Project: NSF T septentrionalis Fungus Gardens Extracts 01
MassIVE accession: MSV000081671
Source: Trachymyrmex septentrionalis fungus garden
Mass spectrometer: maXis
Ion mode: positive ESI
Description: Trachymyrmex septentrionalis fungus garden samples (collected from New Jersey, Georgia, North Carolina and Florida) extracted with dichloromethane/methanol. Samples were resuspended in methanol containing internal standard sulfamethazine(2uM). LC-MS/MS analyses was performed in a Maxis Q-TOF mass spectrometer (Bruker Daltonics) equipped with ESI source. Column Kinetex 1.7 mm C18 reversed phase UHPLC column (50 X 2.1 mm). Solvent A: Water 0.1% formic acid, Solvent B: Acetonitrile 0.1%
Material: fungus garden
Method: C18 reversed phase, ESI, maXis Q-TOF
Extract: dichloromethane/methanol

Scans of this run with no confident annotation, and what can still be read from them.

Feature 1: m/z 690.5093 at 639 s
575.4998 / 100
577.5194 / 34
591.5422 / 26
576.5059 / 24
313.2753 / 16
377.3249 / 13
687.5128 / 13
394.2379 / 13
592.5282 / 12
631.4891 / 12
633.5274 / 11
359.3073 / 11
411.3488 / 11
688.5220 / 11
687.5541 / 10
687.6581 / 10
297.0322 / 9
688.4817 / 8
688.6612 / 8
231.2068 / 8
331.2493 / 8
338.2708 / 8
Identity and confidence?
Tentative composition C37H73NO8P+. A better scan would help confirm this.

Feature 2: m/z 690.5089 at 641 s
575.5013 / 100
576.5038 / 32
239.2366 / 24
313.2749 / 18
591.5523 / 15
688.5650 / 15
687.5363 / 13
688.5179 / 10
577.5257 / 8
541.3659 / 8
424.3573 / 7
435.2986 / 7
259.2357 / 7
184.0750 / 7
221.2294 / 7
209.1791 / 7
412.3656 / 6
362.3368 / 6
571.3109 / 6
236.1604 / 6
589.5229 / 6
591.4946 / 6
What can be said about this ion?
Tentative composition C37H73NO8P+. Class: Glycerophospholipids. Confidence 0.61.
Peaks: 184.0750 C12H10NO+ | 239.2366 C16H31O+ | 313.2749 C19H37O3+

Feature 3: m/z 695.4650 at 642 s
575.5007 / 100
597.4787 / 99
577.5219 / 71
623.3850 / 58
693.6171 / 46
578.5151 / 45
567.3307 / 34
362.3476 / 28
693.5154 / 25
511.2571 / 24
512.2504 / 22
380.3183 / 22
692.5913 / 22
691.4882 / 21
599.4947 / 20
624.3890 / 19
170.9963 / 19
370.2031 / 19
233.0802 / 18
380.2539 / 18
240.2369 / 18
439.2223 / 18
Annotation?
Tentative composition C37H69NaO8P+. A better scan would help confirm this. Some main peaks are unassigned, so the spectrum may be mixed.

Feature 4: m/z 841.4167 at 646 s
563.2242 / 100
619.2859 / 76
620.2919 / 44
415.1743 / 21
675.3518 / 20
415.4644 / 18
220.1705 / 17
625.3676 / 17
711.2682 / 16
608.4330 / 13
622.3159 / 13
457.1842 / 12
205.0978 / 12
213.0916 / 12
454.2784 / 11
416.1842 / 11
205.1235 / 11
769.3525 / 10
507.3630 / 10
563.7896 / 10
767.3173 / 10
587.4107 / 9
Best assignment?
Tentative composition C49H61O12+. A better scan would help confirm this.

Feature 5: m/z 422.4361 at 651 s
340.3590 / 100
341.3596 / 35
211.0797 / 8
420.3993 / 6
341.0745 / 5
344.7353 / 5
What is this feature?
Tentative composition C28H56NO+.

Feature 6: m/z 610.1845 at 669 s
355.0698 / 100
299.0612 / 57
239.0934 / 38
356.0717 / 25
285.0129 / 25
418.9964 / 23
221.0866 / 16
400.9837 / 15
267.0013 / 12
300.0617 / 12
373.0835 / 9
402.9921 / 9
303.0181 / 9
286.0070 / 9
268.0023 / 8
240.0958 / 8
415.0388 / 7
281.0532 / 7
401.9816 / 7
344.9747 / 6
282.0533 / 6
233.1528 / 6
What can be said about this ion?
Likely siloxane background ion. Confidence 0.95.

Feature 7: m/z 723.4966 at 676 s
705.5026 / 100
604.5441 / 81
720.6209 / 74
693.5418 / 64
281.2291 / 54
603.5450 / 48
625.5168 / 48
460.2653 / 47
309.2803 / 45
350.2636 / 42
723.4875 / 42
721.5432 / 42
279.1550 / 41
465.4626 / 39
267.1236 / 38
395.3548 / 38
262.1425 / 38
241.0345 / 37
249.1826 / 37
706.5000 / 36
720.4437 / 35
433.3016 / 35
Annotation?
Tentative composition C39H73NaO8P+. A better scan would help confirm this.

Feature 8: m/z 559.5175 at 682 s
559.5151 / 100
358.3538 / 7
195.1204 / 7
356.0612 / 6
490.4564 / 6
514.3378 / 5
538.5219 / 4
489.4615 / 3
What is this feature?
The ion is C34H68N2NaO2+. Another ion of the same compound would help confirm this.

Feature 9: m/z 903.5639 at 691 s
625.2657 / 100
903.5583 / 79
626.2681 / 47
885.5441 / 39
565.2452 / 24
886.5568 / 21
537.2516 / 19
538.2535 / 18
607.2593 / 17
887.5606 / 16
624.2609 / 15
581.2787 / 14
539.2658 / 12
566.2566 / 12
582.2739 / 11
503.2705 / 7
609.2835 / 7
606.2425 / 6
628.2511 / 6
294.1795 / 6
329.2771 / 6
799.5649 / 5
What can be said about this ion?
Likely siloxane background ion. A better scan would help confirm this. Confidence 0.93.

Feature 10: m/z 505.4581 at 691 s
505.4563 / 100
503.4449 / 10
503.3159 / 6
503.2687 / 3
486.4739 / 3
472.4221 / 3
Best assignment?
Tentative composition C31H62NaO3+. Another ion of the same compound would help confirm this.

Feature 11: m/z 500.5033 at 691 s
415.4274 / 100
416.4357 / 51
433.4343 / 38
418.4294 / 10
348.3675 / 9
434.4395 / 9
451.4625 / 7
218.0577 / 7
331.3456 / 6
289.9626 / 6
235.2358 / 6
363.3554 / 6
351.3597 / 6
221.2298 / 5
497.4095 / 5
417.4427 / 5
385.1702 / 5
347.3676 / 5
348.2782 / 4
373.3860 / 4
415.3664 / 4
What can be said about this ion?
Tentative composition C31H66NO3+. Confidence 0.79.
Peaks: 415.4274 C30H55+ loss of CH11NO3

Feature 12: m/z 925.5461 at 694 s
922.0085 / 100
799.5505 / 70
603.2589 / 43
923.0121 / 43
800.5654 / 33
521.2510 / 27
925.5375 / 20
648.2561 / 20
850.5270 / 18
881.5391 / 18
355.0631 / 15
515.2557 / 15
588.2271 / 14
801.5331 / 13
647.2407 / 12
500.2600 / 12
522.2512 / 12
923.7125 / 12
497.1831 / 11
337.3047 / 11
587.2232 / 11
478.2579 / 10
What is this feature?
Tentative composition C55H74N4NaO7+. A better scan would help confirm this. Confidence 0.76.
Peaks: 355.0631 C14H12N4NaO6+ | 587.2232 C33H32N4NaO5+ | 588.2271 C36H32N2O6+• | 925.5375 precursor

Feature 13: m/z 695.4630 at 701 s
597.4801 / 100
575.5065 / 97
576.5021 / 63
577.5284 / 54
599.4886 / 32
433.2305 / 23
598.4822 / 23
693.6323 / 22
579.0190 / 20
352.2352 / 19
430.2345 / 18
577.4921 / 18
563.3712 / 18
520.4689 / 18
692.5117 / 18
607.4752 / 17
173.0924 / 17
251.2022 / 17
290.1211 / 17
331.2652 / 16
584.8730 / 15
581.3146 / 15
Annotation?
Tentative composition C37H69NaO8P+. A better scan would help confirm this.

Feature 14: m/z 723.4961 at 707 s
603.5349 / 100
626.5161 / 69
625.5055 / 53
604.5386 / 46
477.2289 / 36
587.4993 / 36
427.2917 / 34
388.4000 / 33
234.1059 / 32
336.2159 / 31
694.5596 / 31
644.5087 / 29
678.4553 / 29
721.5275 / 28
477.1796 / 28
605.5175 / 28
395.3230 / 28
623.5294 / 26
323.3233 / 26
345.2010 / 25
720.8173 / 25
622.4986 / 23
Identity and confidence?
Tentative composition C39H73NaO8P+. A better scan would help confirm this.

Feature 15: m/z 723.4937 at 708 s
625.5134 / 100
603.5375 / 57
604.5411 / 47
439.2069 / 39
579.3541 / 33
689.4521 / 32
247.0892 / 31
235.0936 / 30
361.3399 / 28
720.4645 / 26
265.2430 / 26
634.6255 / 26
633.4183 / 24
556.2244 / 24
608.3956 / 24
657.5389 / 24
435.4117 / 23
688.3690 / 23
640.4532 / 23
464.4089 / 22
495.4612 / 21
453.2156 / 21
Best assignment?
Ion C39H73NaO8P+, likely [M+Na]+ of C39H73O8P; structure open.

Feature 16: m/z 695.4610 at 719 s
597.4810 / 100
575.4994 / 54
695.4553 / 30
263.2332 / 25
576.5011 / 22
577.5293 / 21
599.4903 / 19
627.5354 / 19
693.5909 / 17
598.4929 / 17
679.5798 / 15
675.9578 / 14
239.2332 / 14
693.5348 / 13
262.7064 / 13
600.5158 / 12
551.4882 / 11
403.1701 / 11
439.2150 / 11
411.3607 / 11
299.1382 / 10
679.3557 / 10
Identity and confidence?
The ion is C37H69NaO8P+.

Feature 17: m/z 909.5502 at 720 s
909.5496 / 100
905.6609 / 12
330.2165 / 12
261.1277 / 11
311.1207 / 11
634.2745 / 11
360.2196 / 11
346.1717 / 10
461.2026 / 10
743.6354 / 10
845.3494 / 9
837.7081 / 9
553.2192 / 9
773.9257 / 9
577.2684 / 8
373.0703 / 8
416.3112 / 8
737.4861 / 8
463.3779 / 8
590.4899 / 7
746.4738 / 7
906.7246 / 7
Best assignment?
Tentative composition C55H74N4NaO6+. Another ion of the same compound would help confirm this. Confidence 0.71.
Peaks: 261.1277 C19H17O+ | 311.1207 C12H20N2NaO6+ | 346.1717 C27H22+• | 360.2196 C24H28N2O+• | 553.2192 C33H30N4NaO3+ | 634.2745 C35H39N4NaO6+• | 909.5496 precursor

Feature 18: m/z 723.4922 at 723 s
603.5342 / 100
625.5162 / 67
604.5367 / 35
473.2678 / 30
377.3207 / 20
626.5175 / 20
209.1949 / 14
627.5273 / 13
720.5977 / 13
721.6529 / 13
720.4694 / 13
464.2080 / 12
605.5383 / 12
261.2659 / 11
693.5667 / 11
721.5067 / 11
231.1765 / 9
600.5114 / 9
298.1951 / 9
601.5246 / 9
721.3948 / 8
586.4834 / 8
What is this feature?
Ion C39H73NaO8P+, likely [M+Na]+ of C39H73O8P; structure open. Class: Glycerophospholipids. Confidence 0.81.
Peaks: 377.3207 C28H41+ | 473.2678 C24H42O7P+ | 603.5342 C37H72NaO4+ | 625.5162 C39H70NaO4+ loss of H3PO4

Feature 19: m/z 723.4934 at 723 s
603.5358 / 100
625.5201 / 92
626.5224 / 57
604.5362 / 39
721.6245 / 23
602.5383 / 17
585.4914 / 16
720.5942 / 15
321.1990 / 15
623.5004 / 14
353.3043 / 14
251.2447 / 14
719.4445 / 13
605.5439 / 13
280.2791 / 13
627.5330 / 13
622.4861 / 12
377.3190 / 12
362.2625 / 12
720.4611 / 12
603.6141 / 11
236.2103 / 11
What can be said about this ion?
Tentative composition C39H73NaO8P+.

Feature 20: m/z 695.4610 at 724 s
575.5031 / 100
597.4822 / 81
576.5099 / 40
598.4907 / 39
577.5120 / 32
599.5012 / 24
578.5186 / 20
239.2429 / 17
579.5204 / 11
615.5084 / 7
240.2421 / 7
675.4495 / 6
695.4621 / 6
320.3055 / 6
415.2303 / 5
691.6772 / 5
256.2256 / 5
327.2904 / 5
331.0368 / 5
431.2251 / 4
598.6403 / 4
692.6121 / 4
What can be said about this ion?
Ion C37H69NaO8P+, likely [M+Na]+ of C37H69O8P; structure open. Confidence 0.98.
Peaks: 327.2904 C20H39O3+ | 575.5031 C35H68NaO4+ | 597.4822 C37H66NaO4+ loss of H3PO4 | 598.4907 C37H67NaO4+• | 599.5012 C37H68NaO4+ loss of HO4P | 695.4621 precursor

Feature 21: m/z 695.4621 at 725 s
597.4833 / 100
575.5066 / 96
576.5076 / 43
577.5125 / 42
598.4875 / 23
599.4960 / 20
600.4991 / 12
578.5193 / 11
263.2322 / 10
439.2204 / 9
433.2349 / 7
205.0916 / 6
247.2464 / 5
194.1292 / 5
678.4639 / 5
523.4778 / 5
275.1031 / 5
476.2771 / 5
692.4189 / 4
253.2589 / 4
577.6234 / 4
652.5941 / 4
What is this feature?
Probably PA 34:2, C37H69O8P, as [M+Na]+.

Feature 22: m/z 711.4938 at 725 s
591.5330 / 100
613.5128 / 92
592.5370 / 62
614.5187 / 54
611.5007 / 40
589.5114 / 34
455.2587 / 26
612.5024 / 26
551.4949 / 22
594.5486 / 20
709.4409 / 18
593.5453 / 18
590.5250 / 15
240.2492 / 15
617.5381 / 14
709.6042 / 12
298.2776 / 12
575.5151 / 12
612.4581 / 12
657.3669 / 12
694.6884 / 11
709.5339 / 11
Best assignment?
Ion C38H73NaO8P+, likely [M+Na]+ of C38H73O8P; structure open.

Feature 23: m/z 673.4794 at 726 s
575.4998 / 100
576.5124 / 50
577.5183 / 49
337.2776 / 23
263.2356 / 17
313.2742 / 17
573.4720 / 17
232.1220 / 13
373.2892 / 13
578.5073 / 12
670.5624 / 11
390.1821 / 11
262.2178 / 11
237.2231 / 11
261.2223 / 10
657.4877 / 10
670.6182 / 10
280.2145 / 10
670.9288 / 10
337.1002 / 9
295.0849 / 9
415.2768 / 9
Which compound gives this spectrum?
The ion is C37H70O8P+.

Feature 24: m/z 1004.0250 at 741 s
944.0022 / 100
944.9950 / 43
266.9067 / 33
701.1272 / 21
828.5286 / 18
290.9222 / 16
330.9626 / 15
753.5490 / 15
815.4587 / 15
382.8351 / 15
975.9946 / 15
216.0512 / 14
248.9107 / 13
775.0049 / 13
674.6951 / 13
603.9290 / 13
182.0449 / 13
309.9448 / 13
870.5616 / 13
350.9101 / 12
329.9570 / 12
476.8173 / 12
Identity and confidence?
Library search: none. No formula scored well. Neutral losses: C2H4 to 975.9946, C2H4O2 to 944.0022.
